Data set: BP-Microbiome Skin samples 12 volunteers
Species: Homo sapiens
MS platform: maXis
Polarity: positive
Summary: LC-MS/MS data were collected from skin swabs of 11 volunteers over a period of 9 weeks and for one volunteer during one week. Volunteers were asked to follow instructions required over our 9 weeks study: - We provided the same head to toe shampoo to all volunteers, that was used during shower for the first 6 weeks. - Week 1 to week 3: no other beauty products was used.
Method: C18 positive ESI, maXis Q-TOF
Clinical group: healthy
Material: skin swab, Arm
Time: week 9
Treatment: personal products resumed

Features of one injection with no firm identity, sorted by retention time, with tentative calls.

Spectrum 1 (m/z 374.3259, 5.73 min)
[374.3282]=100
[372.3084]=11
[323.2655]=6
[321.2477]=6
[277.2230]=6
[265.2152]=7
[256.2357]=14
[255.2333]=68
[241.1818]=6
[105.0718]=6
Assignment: Tentative composition C21H44NO4+.
Fragment ions: 255.2333 C16H31O2+ | 374.3282 precursor

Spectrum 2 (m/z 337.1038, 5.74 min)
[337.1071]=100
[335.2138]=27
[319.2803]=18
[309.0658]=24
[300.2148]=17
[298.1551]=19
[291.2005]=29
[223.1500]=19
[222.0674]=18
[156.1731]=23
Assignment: Tentative composition C18H18NaO5+. Another ion of the same compound would help confirm this. Much of the strong signal is not assigned to this ion.

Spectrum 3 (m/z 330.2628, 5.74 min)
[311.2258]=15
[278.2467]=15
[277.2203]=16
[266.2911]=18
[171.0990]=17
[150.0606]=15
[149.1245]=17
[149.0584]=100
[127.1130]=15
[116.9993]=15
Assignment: Tentative composition C18H36NO4+. Much of the strong signal is not assigned to this ion.

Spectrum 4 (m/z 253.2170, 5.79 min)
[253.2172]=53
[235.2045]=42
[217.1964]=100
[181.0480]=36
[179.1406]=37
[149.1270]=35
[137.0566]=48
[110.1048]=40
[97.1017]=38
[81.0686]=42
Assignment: Ion C16H29O2+, likely [M+H]+ of C16H28O2; structure open. Much of the strong signal is not assigned to this ion.

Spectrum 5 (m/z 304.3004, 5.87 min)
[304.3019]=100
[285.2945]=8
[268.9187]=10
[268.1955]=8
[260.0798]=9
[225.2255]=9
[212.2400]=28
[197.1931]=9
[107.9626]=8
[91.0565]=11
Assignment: Tentative composition C21H38N+.

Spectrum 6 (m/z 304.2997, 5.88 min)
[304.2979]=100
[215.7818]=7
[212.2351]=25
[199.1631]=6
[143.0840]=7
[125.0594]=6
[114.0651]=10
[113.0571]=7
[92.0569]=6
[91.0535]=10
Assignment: The ion is C21H38N+.

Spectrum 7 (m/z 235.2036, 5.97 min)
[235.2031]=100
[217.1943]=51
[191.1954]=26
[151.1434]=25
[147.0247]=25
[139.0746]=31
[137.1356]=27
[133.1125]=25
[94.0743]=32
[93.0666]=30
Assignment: Tentative composition C16H27O+. A better scan would help confirm this. Much of the strong signal is not assigned to this ion.

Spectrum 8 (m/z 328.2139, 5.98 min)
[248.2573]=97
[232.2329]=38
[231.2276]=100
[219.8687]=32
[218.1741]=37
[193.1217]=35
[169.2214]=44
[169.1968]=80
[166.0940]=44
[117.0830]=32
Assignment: Neutral losses: SO3 to 248.2573. No formula scored well. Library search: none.

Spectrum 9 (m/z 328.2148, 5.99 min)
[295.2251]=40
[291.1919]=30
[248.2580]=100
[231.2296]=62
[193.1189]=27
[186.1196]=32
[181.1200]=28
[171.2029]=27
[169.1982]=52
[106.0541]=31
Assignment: Neutral losses: SO3 to 248.2580. No formula scored well. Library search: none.

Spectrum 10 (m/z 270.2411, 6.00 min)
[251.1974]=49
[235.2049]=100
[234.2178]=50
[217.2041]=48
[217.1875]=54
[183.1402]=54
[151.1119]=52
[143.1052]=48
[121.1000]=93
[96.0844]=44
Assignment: Tentative composition C16H32NO2+. Much of the strong signal is not assigned to this ion.

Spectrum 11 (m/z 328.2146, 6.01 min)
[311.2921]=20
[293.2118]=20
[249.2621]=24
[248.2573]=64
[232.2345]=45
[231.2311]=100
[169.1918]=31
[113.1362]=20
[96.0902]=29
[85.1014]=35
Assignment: Neutral losses: SO3 to 248.2573. Small ions: 85.1014 C6H13+. No formula scored well. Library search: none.

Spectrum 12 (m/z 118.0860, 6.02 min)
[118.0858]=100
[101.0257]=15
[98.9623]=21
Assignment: The ion is C5H12NO2+. A better scan would help confirm this.

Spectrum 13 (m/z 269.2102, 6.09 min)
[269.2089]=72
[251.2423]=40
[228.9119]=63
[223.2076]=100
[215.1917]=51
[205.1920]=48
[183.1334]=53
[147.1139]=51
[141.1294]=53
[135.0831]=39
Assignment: Tentative composition C16H29O3+. A better scan would help confirm this. Much of the strong signal is not assigned to this ion.

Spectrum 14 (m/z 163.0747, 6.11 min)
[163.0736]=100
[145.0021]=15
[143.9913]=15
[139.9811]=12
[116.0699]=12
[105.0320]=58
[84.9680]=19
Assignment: The ion is C10H11O2+. A better scan would help confirm this.

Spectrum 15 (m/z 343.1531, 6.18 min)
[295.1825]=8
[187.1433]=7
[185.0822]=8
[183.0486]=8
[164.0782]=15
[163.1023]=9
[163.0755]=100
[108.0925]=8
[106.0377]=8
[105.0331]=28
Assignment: Likely Di(propylene glycol) dibenzoate, CC(COCC(C)OC(=O)c1ccccc1)OC(=O)c1ccccc1 or a close isomer (C20H22O5, [M+H]+).
Fragment ions: 105.0331 C7H5O+ | 163.0755 C10H11O2+ | 185.0822 C9H13O4+
Candidates for C20H22O5 [M+H]+, with the chance of each: Di(propylene glycol) dibenzoate, CC(COCC(C)OC(=O)c1ccccc1)OC(=O)c1ccccc1: 0.43 | 2-(2-benzoyloxypropoxy)propyl benzoate, CC(COC(=O)c1ccccc1)OCC(C)OC(=O)c1ccccc1: 0.07 | 3-(3-benzoyloxypropoxy)propyl benzoate, O=C(OCCCOCCCOC(=O)c1ccccc1)c1ccccc1: 0.06 | not listed: 0.44

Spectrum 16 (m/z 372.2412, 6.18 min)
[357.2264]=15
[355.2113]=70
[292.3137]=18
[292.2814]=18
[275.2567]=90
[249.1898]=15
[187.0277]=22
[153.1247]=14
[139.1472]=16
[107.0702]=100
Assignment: Tentatively 2-(2-dodecoxyethoxy)ethyl hydrogen sulfate, CCCCCCCCCCCCOCCOCCOS(=O)(=O)O or a related isomer (C16H34O6S, [M+NH4]+). Likely class: Organic sulfuric acids and derivatives. A better scan would help confirm this.
Fragment ions: 107.0702 C4H11O3+ | 139.1472 C10H19+ | 187.0277 C4H11O6S+ | 249.1898 C13H29O2S+ | 275.2567 C16H35O3+ | 355.2113 C16H35O6S+
Candidates for C16H34O6S [M+NH4]+, with the chance of each: 2-(2-dodecoxyethoxy)ethyl hydrogen sulfate, CCCCCCCCCCCCOCCOCCOS(=O)(=O)O: 0.58 | not listed: 0.42

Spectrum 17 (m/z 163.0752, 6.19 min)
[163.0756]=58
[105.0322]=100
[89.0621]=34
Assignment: Ion C10H11O2+, likely [M+H]+ of C10H10O2; structure open. A better scan would help confirm this.
Fragment ions: 105.0322 C7H5O+ | 163.0756 precursor
Candidates for C10H10O2 [M+H]+, with the chance of each: Benzoylacetone, CC(=O)CC(=O)c1ccccc1: 0.35 | Allyl benzoate, C=CCOC(=O)c1ccccc1: 0.17 | cyclopropyl benzoate, O=C(OC1CC1)c1ccccc1: 0.06 | not listed: 0.42

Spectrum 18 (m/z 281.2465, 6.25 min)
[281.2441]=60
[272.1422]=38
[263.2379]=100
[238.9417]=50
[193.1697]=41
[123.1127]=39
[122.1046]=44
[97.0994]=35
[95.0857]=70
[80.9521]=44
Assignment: Small ions: 95.0857 C7H11+. No formula scored well. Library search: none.

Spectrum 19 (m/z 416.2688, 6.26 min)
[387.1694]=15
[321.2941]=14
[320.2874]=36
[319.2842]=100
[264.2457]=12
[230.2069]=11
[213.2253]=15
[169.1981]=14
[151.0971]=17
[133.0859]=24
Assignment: Tentatively 2-[2-(2-dodecoxyethoxy)ethoxy]ethyl hydrogen sulfate, CCCCCCCCCCCCOCCOCCOCCOS(=O)(=O)O or a related isomer (C18H38O7S, [M+NH4]+). A better scan would help confirm this.
Fragment ions: 133.0859 C6H13O3+ | 151.0971 C6H15O4+ | 319.2842 C18H39O4+
Candidates for C18H38O7S [M+NH4]+, with the chance of each: 2-[2-(2-dodecoxyethoxy)ethoxy]ethyl hydrogen sulfate, CCCCCCCCCCCCOCCOCCOCCOS(=O)(=O)O: 0.58 | not listed: 0.42

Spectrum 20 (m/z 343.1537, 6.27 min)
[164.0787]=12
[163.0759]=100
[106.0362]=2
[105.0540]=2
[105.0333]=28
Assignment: [M+H]+ of C20H22O5; best candidate, uncertain: Di(propylene glycol) dibenzoate, CC(COCC(C)OC(=O)c1ccccc1)OC(=O)c1ccccc1.
Fragment ions: 105.0333 C7H5O+ | 163.0759 C10H11O2+
Candidates for C20H22O5 [M+H]+, with the chance of each: Di(propylene glycol) dibenzoate, CC(COCC(C)OC(=O)c1ccccc1)OC(=O)c1ccccc1: 0.61 | 2-(2-benzoyloxypropoxy)propyl benzoate, CC(COC(=O)c1ccccc1)OCC(C)OC(=O)c1ccccc1: 0.11 | 3-(3-benzoyloxypropoxy)propyl benzoate, O=C(OCCCOCCCOC(=O)c1ccccc1)c1ccccc1: 0.10 | 2-(1-benzoyloxypropan-2-yloxy)propyl benzoate, CC(COC(=O)c1ccccc1)OC(C)COC(=O)c1ccccc1: 0.09 | not listed: 0.09

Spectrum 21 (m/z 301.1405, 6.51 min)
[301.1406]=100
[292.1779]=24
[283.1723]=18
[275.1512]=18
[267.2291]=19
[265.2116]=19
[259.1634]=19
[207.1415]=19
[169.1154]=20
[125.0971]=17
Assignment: Tentative composition C16H22NaO4+. A better scan would help confirm this. Much of the strong signal is not assigned to this ion.

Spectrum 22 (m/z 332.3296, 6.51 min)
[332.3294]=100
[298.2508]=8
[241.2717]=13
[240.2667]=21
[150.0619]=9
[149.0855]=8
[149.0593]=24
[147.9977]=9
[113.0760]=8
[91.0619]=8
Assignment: The ion is C23H42N+. A better scan would help confirm this.

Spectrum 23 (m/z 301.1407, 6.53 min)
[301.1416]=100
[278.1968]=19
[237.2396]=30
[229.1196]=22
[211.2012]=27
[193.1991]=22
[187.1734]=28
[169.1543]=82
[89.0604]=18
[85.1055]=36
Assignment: Tentative composition C16H22NaO4+. A better scan would help confirm this. Much of the strong signal is not assigned to this ion.

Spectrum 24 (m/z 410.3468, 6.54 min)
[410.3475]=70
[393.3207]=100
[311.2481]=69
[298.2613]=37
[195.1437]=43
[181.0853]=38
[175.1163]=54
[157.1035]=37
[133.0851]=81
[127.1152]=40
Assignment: The ion is C21H48NO6+. A better scan would help confirm this. Much of the strong signal is not assigned to this ion.

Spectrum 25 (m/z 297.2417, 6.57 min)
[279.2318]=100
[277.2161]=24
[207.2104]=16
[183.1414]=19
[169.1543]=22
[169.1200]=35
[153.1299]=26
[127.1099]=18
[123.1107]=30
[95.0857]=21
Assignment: Tentative composition C18H33O3+. Much of the strong signal is not assigned to this ion.

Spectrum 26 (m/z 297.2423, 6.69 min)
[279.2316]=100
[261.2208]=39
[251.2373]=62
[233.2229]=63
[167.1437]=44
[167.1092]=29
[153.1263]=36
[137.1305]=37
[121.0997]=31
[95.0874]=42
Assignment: The ion is C18H33O3+.

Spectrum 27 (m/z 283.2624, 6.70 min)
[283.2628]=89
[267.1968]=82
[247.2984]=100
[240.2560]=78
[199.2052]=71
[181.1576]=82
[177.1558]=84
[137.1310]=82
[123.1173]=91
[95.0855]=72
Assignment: Tentative composition C18H35O2+. Much of the strong signal is not assigned to this ion.

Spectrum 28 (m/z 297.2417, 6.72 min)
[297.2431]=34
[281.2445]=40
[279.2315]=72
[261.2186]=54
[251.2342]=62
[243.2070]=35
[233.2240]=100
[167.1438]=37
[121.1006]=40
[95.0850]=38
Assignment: The ion is C18H33O3+.

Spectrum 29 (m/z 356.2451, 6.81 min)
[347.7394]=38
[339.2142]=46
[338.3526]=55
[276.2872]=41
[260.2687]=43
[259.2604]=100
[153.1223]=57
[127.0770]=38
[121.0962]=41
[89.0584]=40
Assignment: Neutral losses: SO3 to 276.2872. Small ions: 121.0962 C4H13N2O2+, 89.0584 C4H9O2+. Commonly read as 89.0584 (polyethylene glycol unit), though other structures fit. No formula scored well. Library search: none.

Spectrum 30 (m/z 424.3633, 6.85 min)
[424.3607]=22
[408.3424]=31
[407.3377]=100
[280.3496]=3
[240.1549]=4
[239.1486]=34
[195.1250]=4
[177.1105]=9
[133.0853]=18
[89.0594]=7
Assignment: Likely Laureth-5, CCCCCCCCCCCCOCCOCCOCCOCCOCCO or a close isomer (C22H46O6, [M+NH4]+). Likely class: Organooxygen compounds.
Fragment ions: 239.1486 C10H23O6+ | 407.3377 C22H47O6+ | 424.3607 precursor
Candidates for C22H46O6 [M+NH4]+, with the chance of each: Laureth-5, CCCCCCCCCCCCOCCOCCOCCOCCOCCO: 0.78 | CCCCCCCCC(C)CCOCCOCCOCCOCCOCCO: 0.03 | not listed: 0.19
